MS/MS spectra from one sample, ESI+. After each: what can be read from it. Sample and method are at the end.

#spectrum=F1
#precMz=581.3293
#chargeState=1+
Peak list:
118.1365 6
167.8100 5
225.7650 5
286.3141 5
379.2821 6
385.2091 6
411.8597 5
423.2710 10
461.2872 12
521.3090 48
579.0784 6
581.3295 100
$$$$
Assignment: Neutral losses: C2H4O2 to 521.3090. It comes off at 24.6 min.

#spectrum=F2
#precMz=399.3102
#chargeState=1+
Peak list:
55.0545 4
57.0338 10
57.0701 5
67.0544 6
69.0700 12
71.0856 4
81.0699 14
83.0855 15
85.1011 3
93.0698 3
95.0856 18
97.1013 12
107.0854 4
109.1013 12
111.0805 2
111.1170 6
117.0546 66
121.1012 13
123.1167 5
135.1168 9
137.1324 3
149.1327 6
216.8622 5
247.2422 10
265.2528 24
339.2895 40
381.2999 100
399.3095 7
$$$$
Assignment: Tentative composition C23H43O5+. It comes off at 24.8 min.
Peak assignments: 57.0338 C3H5O+; 57.0701 C4H9+; 67.0544 C5H7+; 69.0700 C5H9+; 71.0856 C5H11+; 81.0699 C6H9+; 83.0855 C6H11+; 95.0856 C7H11+; 97.1013 C7H13+; 107.0854 C8H11+; 109.1013 C8H13+; 111.1170 C8H15+; 117.0546 C5H9O3+; 123.1167 C9H15+; 135.1168 C10H15+; 149.1327 C11H17+; 247.2422 C18H31+ (loss of C5H12O5); 265.2528 C18H33O+ (loss of C5H10O4); 339.2895 C21H39O3+ (loss of C2H4O2); 381.2999 C23H41O4+ (loss of H2O); 399.3095 precursor

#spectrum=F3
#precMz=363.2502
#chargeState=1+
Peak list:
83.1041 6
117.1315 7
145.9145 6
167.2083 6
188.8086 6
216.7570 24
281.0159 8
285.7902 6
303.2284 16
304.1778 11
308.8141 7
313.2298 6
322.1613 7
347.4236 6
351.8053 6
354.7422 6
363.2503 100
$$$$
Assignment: Tentative composition C20H36NaO4+. A better scan would help confirm this. It comes off at 24.1 min.

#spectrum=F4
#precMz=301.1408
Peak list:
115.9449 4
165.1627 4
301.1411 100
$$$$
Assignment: Ion formula C16H22NaO4+; adduct and structure open. This ion alone may not settle the call. It comes off at 24.3 min.

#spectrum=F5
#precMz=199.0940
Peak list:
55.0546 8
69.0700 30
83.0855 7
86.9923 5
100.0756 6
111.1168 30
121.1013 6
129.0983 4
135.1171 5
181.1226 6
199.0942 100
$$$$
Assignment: Tentative composition C8H16NaO4+. Estimated probability 0.68. It comes off at 24.0 min.
Peak assignments: 55.0546 C4H7+ (loss of C4H9NaO4); 69.0700 C5H9+ (loss of C3H7NaO4); 83.0855 C6H11+ (loss of C2H5NaO4); 199.0942 precursor

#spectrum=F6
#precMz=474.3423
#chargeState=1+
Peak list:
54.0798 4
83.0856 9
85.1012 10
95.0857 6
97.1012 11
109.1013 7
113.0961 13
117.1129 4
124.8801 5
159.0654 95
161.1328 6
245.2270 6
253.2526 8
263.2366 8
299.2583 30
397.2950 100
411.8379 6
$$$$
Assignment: Tentative composition C25H48NO7+. It comes off at 24.7 min.
Peak assignments: 83.0856 C6H11+; 85.1012 C6H13+; 95.0857 C7H11+; 97.1012 C7H13+; 109.1013 C8H13+; 113.0961 C7H13O+; 159.0654 C7H11O4+; 161.1328 C12H17+; 245.2270 C18H29+; 253.2526 C17H33O+; 263.2366 C18H31O+; 299.2583 C18H35O3+ (loss of C7H13NO4); 397.2950 C23H41O5+ (loss of C2H7NO2)

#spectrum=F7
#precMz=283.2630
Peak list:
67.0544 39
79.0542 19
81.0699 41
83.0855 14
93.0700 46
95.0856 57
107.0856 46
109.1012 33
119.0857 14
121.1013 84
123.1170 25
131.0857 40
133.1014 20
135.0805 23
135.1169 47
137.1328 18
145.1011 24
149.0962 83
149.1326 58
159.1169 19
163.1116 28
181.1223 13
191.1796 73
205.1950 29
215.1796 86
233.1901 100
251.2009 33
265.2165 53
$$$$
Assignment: Ion C18H35O2+, likely [M+H]+ of C18H34O2; structure open. Estimated probability 0.86. It comes off at 24.1 min.
Peak assignments: 67.0544 C5H7+; 79.0542 C6H7+; 81.0699 C6H9+; 83.0855 C6H11+; 93.0700 C7H9+ (loss of C11H26O2); 95.0856 C7H11+ (loss of C11H24O2); 107.0856 C8H11+ (loss of C10H24O2); 109.1012 C8H13+ (loss of C10H22O2); 119.0857 C9H11+ (loss of C9H24O2); 123.1170 C9H15+ (loss of C9H20O2); 133.1014 C10H13+ (loss of C8H22O2); 135.1169 C10H15+ (loss of C8H20O2); 137.1328 C10H17+ (loss of C8H18O2); 149.1326 C11H17+ (loss of C7H18O2); 205.1950 C15H25+ (loss of C3H10O2)

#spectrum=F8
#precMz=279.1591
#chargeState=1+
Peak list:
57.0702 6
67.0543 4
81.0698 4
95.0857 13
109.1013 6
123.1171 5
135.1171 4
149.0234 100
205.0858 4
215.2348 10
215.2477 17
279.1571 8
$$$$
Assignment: Ion C16H23O4+, likely [M+H]+ of C16H22O4; structure open. Estimated probability 0.95. It comes off at 23.8 min.
Possible structures for C16H22O4 [M+H]+ (probability): Dibutyl phthalate, CCCCOC(=O)c1ccccc1C(=O)OCCCC (30%); Diisobutyl phthalate, CC(C)COC(=O)c1ccccc1C(=O)OCC(C)C (8%); not listed (62%)
Peak assignments: 57.0702 C4H9+; 81.0698 C6H9+ (loss of C10H14O4); 95.0857 C7H11+ (loss of C9H12O4); 109.1013 C8H13+ (loss of C8H10O4); 123.1171 C9H15+ (loss of C7H8O4); 135.1171 C10H15+ (loss of C6H8O4); 149.0234 C8H5O3+ (loss of C8H18O); 205.0858 C12H13O3+ (loss of C4H10O); 279.1571 precursor

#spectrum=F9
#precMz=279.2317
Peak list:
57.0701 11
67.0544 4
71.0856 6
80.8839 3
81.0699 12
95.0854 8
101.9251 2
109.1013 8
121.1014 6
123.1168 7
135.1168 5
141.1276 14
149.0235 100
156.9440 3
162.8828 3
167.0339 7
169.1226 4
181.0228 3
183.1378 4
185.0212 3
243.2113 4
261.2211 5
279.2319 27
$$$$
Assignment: Ion formula C18H31O2+; adduct and structure open. Much of the strong signal is not assigned to this ion. It comes off at 24.7 min.

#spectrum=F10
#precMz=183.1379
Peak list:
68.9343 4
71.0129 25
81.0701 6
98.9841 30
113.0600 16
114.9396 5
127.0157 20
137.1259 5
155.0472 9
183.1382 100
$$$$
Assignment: Tentative composition C11H19O2+. The call may need more than this one scan. It comes off at 24.7 min.

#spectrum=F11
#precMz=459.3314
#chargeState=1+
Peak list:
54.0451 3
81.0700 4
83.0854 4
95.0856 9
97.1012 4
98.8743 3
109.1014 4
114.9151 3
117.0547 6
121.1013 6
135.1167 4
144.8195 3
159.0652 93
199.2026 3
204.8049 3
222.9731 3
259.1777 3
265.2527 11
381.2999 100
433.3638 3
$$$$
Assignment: Tentative composition C25H47O7+. It comes off at 24.4 min.
Peak assignments: 81.0700 C6H9+; 95.0856 C7H11+; 97.1012 C7H13+; 109.1014 C8H13+; 117.0547 C5H9O3+; 159.0652 C7H11O4+; 265.2527 C18H33O+ (loss of C7H14O6); 381.2999 C23H41O4+ (loss of C2H6O3)

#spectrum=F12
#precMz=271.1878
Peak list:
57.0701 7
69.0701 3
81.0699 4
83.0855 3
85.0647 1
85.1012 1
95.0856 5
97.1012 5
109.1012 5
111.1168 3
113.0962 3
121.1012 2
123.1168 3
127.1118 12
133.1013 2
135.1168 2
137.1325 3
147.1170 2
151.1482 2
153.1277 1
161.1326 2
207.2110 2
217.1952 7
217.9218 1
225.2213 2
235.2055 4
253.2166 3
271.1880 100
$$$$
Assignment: Ion C13H28NaO4+, likely [M+Na]+ of C13H28O4; structure open. Class: Organooxygen compounds. This ion alone may not settle the call. Estimated probability 0.83. It comes off at 23.9 min.
Peak assignments: 57.0701 C4H9+; 69.0701 C5H9+; 81.0699 C6H9+ (loss of C7H19NaO4); 83.0855 C6H11+ (loss of C7H17NaO4); 85.0647 C5H9O+ (loss of C8H19NaO3); 85.1012 C6H13+ (loss of C7H15NaO4); 95.0856 C7H11+ (loss of C6H17NaO4); 97.1012 C7H13+ (loss of C6H15NaO4); 109.1012 C8H13+ (loss of C5H15NaO4); 111.1168 C8H15+ (loss of C5H13NaO4); 113.0962 C7H13O+ (loss of C6H15NaO3); 123.1168 C9H15+ (loss of C4H13NaO4); 127.1118 C8H15O+ (loss of C5H13NaO3); 133.1013 C10H13+ (loss of C3H15NaO4); 135.1168 C10H15+ (loss of C3H13NaO4); 137.1325 C10H17+ (loss of C3H11NaO4); 147.1170 C11H15+ (loss of C2H13NaO4); 151.1482 C11H19+ (loss of C2H9NaO4); 153.1277 C10H17O+ (loss of C3H11NaO3); 161.1326 C12H17+ (loss of CH11NaO4); 271.1880 precursor

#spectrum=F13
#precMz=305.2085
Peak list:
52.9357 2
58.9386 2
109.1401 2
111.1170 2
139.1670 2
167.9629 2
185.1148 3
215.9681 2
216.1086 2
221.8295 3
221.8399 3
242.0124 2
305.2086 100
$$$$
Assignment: Ion formula C17H30NaO3+; adduct and structure open. This ion alone may not settle the call. It comes off at 23.9 min.

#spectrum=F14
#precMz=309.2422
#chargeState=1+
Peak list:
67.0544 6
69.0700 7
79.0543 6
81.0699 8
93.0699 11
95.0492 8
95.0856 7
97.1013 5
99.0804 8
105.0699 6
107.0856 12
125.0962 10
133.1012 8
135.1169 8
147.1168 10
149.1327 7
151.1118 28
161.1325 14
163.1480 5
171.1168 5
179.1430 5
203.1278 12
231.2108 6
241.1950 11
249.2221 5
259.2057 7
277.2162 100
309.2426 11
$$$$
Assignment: Likely the lipid FA 18:3;O methyl ester (C19H32O3, [M+H]+). Estimated probability 0.75. It comes off at 24.1 min.
Peak assignments: 67.0544 C5H7+; 69.0700 C5H9+; 79.0543 C6H7+; 81.0699 C6H9+; 93.0699 C7H9+; 95.0492 C6H7O+; 95.0856 C7H11+; 97.1013 C7H13+; 99.0804 C6H11O+; 105.0699 C8H9+; 107.0856 C8H11+; 125.0962 C8H13O+ (loss of C11H20O2); 133.1012 C10H13+ (loss of C9H20O3); 135.1169 C10H15+ (loss of C9H18O3); 147.1168 C11H15+ (loss of C8H18O3); 149.1327 C11H17+ (loss of C8H16O3); 151.1118 C10H15O+ (loss of C9H18O2); 161.1325 C12H17+ (loss of C7H16O3); 163.1480 C12H19+ (loss of C7H14O3); 179.1430 C12H19O+ (loss of C7H14O2); 231.2108 C17H27+ (loss of C2H6O3); 241.1950 C18H25+ (loss of CH8O3); 249.2221 C17H29O+ (loss of C2H4O2); 259.2057 C18H27O+ (loss of CH6O2); 277.2162 C18H29O2+ (loss of CH4O); 309.2426 precursor

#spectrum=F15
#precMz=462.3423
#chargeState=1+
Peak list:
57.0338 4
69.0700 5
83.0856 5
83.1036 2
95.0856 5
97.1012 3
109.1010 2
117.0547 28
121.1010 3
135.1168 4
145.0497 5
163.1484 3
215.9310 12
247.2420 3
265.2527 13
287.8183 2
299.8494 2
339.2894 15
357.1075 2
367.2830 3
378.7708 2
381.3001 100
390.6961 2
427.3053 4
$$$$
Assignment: Ion C24H48NO7+, likely [M+NH4]+ of C24H44O7; structure open. Estimated probability 0.83. It comes off at 24.5 min.
Peak assignments: 69.0700 C5H9+; 83.0856 C6H11+; 95.0856 C7H11+; 117.0547 C5H9O3+; 135.1168 C10H15+; 145.0497 C6H9O4+; 265.2527 C18H33O+ (loss of C6H15NO6); 339.2894 C21H39O3+ (loss of C3H9NO4); 381.3001 C23H41O4+ (loss of CH7NO3); 427.3053 C24H43O6+ (loss of H2O + NH3)

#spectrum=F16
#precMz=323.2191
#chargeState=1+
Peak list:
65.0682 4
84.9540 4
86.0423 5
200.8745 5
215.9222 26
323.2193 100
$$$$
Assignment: Ion formula C17H32NaO4+; adduct and structure open. This ion alone may not settle the call. It comes off at 24.3 min.

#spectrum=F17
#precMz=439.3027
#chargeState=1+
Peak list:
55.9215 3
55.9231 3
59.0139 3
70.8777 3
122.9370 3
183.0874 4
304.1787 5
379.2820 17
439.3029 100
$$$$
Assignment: Neutral losses: C2H4O2 to 379.2820. It comes off at 24.4 min.

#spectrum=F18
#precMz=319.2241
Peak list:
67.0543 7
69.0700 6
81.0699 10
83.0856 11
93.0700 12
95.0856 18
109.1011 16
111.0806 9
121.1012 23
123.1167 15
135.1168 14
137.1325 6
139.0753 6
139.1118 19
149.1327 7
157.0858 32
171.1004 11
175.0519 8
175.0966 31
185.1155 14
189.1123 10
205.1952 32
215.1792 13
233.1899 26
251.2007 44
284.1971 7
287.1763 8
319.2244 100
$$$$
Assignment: Fragments with one fitting formula: 157.0858 C8H13O3+, 149.1327 C11H17+, 139.1118 C9H15O+, 137.1325 C10H17+, 135.1168 C10H15+, 123.1167 C9H15+, 111.0806 C7H11O+, 109.1011 C8H13+, 95.0856 C7H11+, 93.0700 C7H9+, 83.0856 C6H11+, 81.0699 C6H9+, 69.0700 C5H9+, 67.0543 C5H7+. Candidate ion formulas, none certain: C18H32NaO3+, score 0.11. It comes off at 23.8 min.

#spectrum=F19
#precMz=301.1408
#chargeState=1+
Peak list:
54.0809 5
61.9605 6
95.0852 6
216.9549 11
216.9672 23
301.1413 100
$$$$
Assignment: Ion formula C16H22NaO4+; adduct and structure open. This ion alone may not settle the call. It comes off at 24.6 min.

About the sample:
Source given for the study: environmental samples
Sample metadata: material: algae extract; method: laboratory 24; extract: PPL solid-phase extraction
Project: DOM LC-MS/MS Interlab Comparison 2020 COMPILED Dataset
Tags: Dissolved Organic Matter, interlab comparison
